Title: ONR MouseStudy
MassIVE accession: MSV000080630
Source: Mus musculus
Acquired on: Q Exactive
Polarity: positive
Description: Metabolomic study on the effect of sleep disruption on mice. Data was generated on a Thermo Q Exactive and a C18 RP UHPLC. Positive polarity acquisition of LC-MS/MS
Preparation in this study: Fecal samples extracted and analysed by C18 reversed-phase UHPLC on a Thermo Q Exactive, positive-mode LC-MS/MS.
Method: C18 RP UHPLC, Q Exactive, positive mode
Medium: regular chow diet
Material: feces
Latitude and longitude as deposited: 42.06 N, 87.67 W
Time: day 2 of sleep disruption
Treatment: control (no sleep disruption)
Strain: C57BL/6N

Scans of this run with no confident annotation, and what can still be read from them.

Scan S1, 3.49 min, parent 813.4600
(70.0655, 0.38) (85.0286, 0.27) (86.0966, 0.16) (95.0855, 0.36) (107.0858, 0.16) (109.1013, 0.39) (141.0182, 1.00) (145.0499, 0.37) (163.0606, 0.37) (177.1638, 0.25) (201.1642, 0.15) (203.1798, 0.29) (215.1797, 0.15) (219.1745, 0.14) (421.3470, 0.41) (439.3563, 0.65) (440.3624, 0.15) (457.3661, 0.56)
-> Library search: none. No formula scored well. By mass alone: 109.1013 C8H13+, 107.0858 C8H11+, 95.0855 C7H11+, 86.0966 C5H12N+, 85.0286 C4H5O2+, 70.0655 C4H8N+.

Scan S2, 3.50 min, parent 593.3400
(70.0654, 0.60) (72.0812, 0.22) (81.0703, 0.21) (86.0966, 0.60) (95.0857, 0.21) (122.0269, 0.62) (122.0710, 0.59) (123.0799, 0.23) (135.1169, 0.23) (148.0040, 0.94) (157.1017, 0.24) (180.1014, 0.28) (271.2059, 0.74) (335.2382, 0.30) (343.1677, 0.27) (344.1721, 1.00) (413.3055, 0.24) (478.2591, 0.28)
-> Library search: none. No formula scored well. By mass alone: 157.1017 C12H13+, 135.1169 C10H15+, 95.0857 C7H11+, 86.0966 C5H12N+, 81.0703 C6H9+, 72.0812 C4H10N+, 70.0654 C4H8N+.

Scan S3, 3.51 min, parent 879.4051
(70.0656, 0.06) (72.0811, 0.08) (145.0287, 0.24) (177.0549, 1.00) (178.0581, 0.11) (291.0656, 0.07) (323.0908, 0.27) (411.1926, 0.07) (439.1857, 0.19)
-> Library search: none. No formula scored well. By mass alone: 72.0811 C4H10N+, 70.0656 C4H8N+.

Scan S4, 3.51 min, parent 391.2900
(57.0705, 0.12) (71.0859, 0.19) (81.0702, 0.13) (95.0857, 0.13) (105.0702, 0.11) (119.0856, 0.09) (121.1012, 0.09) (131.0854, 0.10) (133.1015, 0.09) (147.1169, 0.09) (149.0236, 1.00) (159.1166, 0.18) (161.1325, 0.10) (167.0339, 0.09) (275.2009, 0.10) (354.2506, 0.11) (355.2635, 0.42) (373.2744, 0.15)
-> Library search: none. No formula scored well. By mass alone: 161.1325 C12H17+, 159.1166 C12H15+, 147.1169 C11H15+, 133.1015 C10H13+, 131.0854 C10H11+, 121.1012 C9H13+, 119.0856 C9H11+, 105.0702 C8H9+, 95.0857 C7H11+, 81.0702 C6H9+, 71.0859 C5H11+, 57.0705 C4H9+.

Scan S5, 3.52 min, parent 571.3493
(81.0703, 0.11)[C6H9+] (95.0856, 0.10)[C7H11+] (105.0700, 0.12)[C8H9+] (109.1013, 0.11)[C8H13+] (133.1014, 0.12)[C10H13+] (135.1170, 0.11)[C10H15+] (145.1014, 0.11)[C11H13+] (147.1172, 0.12)[C11H15+] (159.1171, 0.32)[C12H15+] (161.1325, 0.14)[C12H17+] (271.2059, 0.15)[C19H27O+] (319.2415, 0.10) (337.2524, 0.19) (355.2634, 1.00) (356.2671, 0.28) (373.2744, 0.63)[C24H37O3+] (374.2770, 0.16) (391.2851, 0.14)[C24H39O4+]
-> Likely formula C30H50O10 ([M+H]+, ion C30H51O10+). Estimated probability 0.95.
Ranked candidates for C30H50O10 [M+H]+: CC(CCC(=O)O)C1CCC2C3C(O)C(O)C4CC(OC5OC(CO)C(O)C(O)C5O)CCC4(C)C3CCC12C (0.11) | CC(CCC(=O)O)C1CCC2C3C(O)C(OC4OC(CO)C(O)C(O)C4O)C4CC(O)CCC4(C)C3CCC12C (in silico) (0.08) | not listed (0.81)

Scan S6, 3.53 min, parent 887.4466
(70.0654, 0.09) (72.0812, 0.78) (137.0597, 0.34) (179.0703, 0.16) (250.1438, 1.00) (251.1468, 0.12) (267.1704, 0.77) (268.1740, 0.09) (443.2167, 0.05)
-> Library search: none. No formula scored well. By mass alone: 72.0812 C4H10N+, 70.0654 C4H8N+.

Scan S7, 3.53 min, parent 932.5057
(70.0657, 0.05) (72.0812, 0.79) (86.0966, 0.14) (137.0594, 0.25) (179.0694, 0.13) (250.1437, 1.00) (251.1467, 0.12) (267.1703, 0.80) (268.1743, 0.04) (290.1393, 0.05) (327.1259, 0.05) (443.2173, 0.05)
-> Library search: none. No formula scored well. By mass alone: 86.0966 C5H12N+, 72.0812 C4H10N+.

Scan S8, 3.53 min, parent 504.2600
(72.0812, 0.25) (95.0857, 0.29)[C7H11+] (107.0857, 0.25)[C8H11+] (119.0858, 0.25)[C9H11+] (133.1014, 0.24)[C10H13+] (145.1014, 0.22)[C11H13+] (147.1169, 0.25)[C11H15+] (148.0040, 0.32) (159.1170, 0.23)[C12H15+] (161.1328, 0.25)[C12H17+] (173.1329, 0.30)[C13H17+] (185.1329, 0.21)[C14H17+] (187.1486, 0.21)[C14H19+] (189.1281, 0.21)[C13H17O+] (229.1588, 0.24)[C16H21O+] (353.2484, 0.22) (371.2589, 1.00) (372.2618, 0.35)
-> Composition C24H42NO8S+; not identified further. Estimated probability 0.98.

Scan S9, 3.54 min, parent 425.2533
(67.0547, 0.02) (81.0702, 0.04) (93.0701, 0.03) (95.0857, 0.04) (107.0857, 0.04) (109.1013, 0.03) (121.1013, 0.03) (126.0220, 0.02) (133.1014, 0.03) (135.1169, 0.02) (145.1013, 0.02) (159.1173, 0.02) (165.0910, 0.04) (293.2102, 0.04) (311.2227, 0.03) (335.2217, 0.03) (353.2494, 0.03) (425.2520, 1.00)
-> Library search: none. No formula scored well. Precursor loses C5H8O4 to 293.2102. By mass alone: 159.1173 C12H15+, 145.1013 C11H13+, 135.1169 C10H15+, 133.1014 C10H13+, 121.1013 C9H13+, 109.1013 C8H13+, 107.0857 C8H11+, 95.0857 C7H11+, 93.0701 C7H9+, 81.0702 C6H9+, 67.0547 C5H7+.

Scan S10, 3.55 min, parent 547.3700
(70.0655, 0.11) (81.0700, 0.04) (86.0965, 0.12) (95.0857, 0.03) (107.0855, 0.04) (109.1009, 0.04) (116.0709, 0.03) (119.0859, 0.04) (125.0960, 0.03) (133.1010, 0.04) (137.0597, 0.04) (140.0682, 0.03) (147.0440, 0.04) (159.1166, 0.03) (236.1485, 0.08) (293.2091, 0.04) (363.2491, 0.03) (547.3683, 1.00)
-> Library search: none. No formula scored well. By mass alone: 159.1166 C12H15+, 133.1010 C10H13+, 119.0859 C9H11+, 116.0709 C5H10NO2+, 109.1009 C8H13+, 107.0855 C8H11+, 95.0857 C7H11+, 86.0965 C5H12N+, 81.0700 C6H9+, 70.0655 C4H8N+.

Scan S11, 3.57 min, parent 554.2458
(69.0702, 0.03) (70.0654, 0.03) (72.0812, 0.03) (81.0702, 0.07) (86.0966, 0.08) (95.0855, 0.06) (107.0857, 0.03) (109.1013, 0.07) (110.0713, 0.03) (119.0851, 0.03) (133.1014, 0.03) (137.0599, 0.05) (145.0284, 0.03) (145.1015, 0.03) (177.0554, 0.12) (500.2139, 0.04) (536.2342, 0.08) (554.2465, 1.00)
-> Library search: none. No formula scored well. Precursor loses H2O to 536.2342, 3 H2O to 500.2139. By mass alone: 145.1015 C11H13+, 133.1014 C10H13+, 119.0851 C9H11+, 109.1013 C8H13+, 107.0857 C8H11+, 95.0855 C7H11+, 86.0966 C5H12N+, 81.0702 C6H9+, 72.0812 C4H10N+, 70.0654 C4H8N+, 69.0702 C5H9+.

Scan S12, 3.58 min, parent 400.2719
(60.0813, 0.23)[C3H10N+] (67.0547, 0.19)[C5H7+] (69.0702, 0.20)[C5H9+] (72.0811, 0.74)[C4H10N+] (81.0701, 0.24)[C6H9+] (85.0286, 0.69)[C4H5O2+] (93.0700, 0.21)[C7H9+] (95.0857, 0.29)[C7H11+] (107.0858, 0.18)[C8H11+] (109.1013, 0.23)[C8H13+] (119.0854, 0.24)[C9H11+] (121.1017, 0.18)[C9H13+] (175.1480, 0.17)[C13H19+] (221.1537, 0.29)[C14H21O2+] (365.3180, 0.20) (366.3010, 0.37) (383.3293, 0.32) (400.2707, 1.00)[C21H38NO6+ (precursor)]
-> Tentatively the lipid CAR 14:2;O2 (C21H37NO6, [M+H]+). Estimated probability 0.91.

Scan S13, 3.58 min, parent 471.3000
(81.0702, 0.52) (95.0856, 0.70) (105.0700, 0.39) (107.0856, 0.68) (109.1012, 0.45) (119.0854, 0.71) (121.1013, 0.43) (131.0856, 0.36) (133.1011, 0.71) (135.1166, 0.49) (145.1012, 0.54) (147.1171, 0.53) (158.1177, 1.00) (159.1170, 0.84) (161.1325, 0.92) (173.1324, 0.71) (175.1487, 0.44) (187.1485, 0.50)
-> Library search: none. Candidate ion formulas, none certain: C31H39N2O2+ (100% of fragment height). By mass alone: 173.1324 C13H17+, 161.1325 C12H17+, 159.1170 C12H15+, 147.1171 C11H15+, 145.1012 C11H13+, 135.1166 C10H15+, 133.1011 C10H13+, 131.0856 C10H11+, 121.1013 C9H13+, 119.0854 C9H11+, 109.1012 C8H13+, 107.0856 C8H11+, 105.0700 C8H9+, 95.0856 C7H11+, 81.0702 C6H9+.

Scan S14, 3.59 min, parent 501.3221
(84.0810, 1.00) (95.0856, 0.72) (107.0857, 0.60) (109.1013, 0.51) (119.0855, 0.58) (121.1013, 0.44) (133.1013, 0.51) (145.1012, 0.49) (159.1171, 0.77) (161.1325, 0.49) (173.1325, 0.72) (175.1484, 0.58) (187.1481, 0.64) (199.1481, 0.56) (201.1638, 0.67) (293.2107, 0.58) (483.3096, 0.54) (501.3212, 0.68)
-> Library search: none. No formula scored well. By mass alone: 173.1325 C13H17+, 161.1325 C12H17+, 159.1171 C12H15+, 145.1012 C11H13+, 133.1013 C10H13+, 121.1013 C9H13+, 119.0855 C9H11+, 109.1013 C8H13+, 107.0857 C8H11+, 95.0856 C7H11+, 84.0810 C5H10N+.

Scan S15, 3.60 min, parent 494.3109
(67.0546, 0.23)[C5H7+] (81.0701, 0.34)[C6H9+] (95.0857, 0.24)[C7H11+] (134.0600, 0.27)[C8H8NO+] (151.1116, 0.33)[C10H15O+] (165.0548, 0.32)[C9H9O3+] (180.1018, 0.25)[C10H14NO2+] (182.0815, 0.39)[C9H12NO3+] (245.1538, 0.42)[C16H21O2+] (258.1856, 0.30)[C17H24NO+] (277.2164, 0.36)[C18H29O2+] (287.1642, 0.62)[C18H23O3+] (304.1905, 0.47)[C18H26NO3+] (312.1954, 1.00)[C17H28O5+•] (313.1799, 0.29) (330.2068, 0.61)[C20H28NO3+] (376.2129, 0.58)[C21H30NO5+] (412.2859, 0.25)[C26H38NO3+]
-> Likely formula C27H43NO7 ([M+H]+, ion C27H44NO7+). Estimated probability 0.72.

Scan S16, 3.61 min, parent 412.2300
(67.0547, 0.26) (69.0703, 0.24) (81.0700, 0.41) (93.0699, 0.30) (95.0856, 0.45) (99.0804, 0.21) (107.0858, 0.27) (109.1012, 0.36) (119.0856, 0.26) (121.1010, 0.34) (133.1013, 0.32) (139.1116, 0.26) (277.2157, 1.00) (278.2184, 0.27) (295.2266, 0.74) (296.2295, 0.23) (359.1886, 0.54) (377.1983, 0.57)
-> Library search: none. No formula scored well. By mass alone: 133.1013 C10H13+, 121.1010 C9H13+, 119.0856 C9H11+, 109.1012 C8H13+, 107.0858 C8H11+, 95.0856 C7H11+, 93.0699 C7H9+, 81.0700 C6H9+, 69.0703 C5H9+, 67.0547 C5H7+.

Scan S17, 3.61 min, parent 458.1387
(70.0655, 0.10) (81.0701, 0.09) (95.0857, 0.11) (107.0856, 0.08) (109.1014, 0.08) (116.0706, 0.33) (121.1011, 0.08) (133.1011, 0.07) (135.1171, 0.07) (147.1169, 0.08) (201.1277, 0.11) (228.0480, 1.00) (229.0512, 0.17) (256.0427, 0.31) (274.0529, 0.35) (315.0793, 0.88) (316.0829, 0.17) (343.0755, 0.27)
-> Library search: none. Candidate ion formulas, none certain: C22H24N3O6S+ (100% of fragment height). By mass alone: 147.1169 C11H15+, 135.1171 C10H15+, 133.1011 C10H13+, 121.1011 C9H13+, 116.0706 C5H10NO2+, 109.1014 C8H13+, 107.0856 C8H11+, 95.0857 C7H11+, 81.0701 C6H9+, 70.0655 C4H8N+.

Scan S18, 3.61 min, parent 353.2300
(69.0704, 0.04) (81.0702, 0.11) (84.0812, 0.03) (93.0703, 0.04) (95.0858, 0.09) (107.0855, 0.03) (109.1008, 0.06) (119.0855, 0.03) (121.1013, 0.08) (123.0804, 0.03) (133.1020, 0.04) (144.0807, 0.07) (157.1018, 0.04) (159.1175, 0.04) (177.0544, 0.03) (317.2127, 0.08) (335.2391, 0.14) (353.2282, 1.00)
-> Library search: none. No formula scored well. By mass alone: 159.1175 C12H15+, 157.1018 C12H13+, 144.0807 C10H10N+, 133.1020 C10H13+, 121.1013 C9H13+, 119.0855 C9H11+, 109.1008 C8H13+, 107.0855 C8H11+, 95.0858 C7H11+, 93.0703 C7H9+, 84.0812 C5H10N+, 81.0702 C6H9+, 69.0704 C5H9+.

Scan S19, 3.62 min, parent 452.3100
(81.0700, 0.34)[C6H9+] (84.0810, 0.42)[C5H10N+] (95.0856, 0.38)[C7H11+] (107.0854, 0.32)[C8H11+] (109.1015, 0.29)[C8H13+] (110.0714, 0.46)[C5H8N3+] (119.0854, 0.34)[C9H11+] (121.1013, 0.32)[C9H13+] (133.1012, 0.28)[C10H13+] (145.1015, 0.38)[C11H13+] (147.1172, 0.34)[C11H15+] (159.1172, 0.33)[C12H15+] (161.1331, 0.24)[C12H17+] (173.1326, 0.36)[C13H17+] (175.1183, 0.25) (187.1481, 0.26)[C14H19+] (199.1488, 0.25)[C15H19+] (452.3137, 1.00)[C24H42N3O5+ (precursor)]
-> Likely formula C24H41N3O5 ([M+H]+, ion C24H42N3O5+). Estimated probability 0.85.
Ranked candidates for C24H41N3O5 [M+H]+: O=C(O)CCCCCCCCCCCCCCCCC(=O)NC(Cc1cnc[nH]1)C(=O)O (in silico) (0.21) | not listed (0.79)

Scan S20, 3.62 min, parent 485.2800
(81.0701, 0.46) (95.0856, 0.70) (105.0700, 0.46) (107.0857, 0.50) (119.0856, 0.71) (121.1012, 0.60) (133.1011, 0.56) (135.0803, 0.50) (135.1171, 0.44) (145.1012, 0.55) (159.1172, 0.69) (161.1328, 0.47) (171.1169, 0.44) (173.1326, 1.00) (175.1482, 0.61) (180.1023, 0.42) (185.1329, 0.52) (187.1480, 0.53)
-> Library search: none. Candidate ion formulas, none certain: C31H37N2O3+ (100% of fragment height). By mass alone: 173.1326 C13H17+, 171.1169 C13H15+, 161.1328 C12H17+, 159.1172 C12H15+, 145.1012 C11H13+, 135.1171 C10H15+, 133.1011 C10H13+, 121.1012 C9H13+, 119.0856 C9H11+, 107.0857 C8H11+, 105.0700 C8H9+, 95.0856 C7H11+, 81.0701 C6H9+.

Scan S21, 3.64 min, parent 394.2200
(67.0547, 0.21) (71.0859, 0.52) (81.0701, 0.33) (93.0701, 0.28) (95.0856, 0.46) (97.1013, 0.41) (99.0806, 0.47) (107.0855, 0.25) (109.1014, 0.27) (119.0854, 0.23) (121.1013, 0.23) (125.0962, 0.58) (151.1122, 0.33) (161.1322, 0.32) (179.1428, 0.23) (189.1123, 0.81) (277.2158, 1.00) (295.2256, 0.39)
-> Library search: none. Candidate ion formulas, none certain: C21H32NO6+ (100% of fragment height). By mass alone: 161.1322 C12H17+, 151.1122 C10H15O+, 121.1013 C9H13+, 119.0854 C9H11+, 109.1014 C8H13+, 107.0855 C8H11+, 97.1013 C7H13+, 95.0856 C7H11+, 93.0701 C7H9+, 81.0701 C6H9+, 71.0859 C5H11+, 67.0547 C5H7+.

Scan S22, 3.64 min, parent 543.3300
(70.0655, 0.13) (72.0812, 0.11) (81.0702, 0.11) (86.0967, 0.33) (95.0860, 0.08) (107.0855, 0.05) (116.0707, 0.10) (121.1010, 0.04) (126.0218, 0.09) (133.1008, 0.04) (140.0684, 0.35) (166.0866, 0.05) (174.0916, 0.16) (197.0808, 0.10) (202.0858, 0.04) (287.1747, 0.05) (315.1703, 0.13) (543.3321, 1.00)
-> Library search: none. No formula scored well. By mass alone: 133.1008 C10H13+, 121.1010 C9H13+, 116.0707 C5H10NO2+, 107.0855 C8H11+, 95.0860 C7H11+, 86.0967 C5H12N+, 81.0702 C6H9+, 72.0812 C4H10N+, 70.0655 C4H8N+.

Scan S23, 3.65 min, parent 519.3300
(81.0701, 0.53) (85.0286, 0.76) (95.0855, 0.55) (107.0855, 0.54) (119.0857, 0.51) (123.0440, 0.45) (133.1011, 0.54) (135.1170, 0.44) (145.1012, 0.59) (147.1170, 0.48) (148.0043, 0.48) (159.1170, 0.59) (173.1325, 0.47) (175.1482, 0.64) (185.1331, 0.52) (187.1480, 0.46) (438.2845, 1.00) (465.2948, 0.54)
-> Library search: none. Candidate ion formulas, none certain: C25H47N2O9+ (95% of fragment height). By mass alone: 173.1325 C13H17+, 159.1170 C12H15+, 147.1170 C11H15+, 145.1012 C11H13+, 135.1170 C10H15+, 133.1011 C10H13+, 119.0857 C9H11+, 107.0855 C8H11+, 95.0855 C7H11+, 85.0286 C4H5O2+, 81.0701 C6H9+.

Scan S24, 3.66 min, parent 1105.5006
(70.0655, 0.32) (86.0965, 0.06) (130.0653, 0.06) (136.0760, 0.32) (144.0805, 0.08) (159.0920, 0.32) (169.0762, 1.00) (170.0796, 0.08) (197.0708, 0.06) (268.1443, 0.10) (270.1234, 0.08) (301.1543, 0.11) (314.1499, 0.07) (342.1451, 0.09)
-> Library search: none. No formula scored well. By mass alone: 144.0805 C10H10N+, 130.0653 C9H8N+, 86.0965 C5H12N+, 70.0655 C4H8N+.

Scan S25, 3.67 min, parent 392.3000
(71.0859, 0.21)[C5H11+] (81.0701, 0.26)[C6H9+] (95.0857, 0.18)[C7H11+] (105.0701, 0.18)[C8H9+] (107.0857, 0.15)[C8H11+] (109.1016, 0.15)[C8H13+] (119.0858, 0.15)[C9H11+] (133.1014, 0.19)[C10H13+] (145.1016, 0.16)[C11H13+] (147.1172, 0.19)[C11H15+] (149.0236, 1.00) (159.1172, 0.31)[C12H15+] (161.1325, 0.17)[C12H17+] (275.2005, 0.17)[C18H27O2+] (337.2523, 0.19) (355.2633, 0.79) (356.2670, 0.31) (373.2749, 0.24)
-> Tentative composition C20H42NO6+. This ion alone may not settle the call. Estimated probability 0.53.
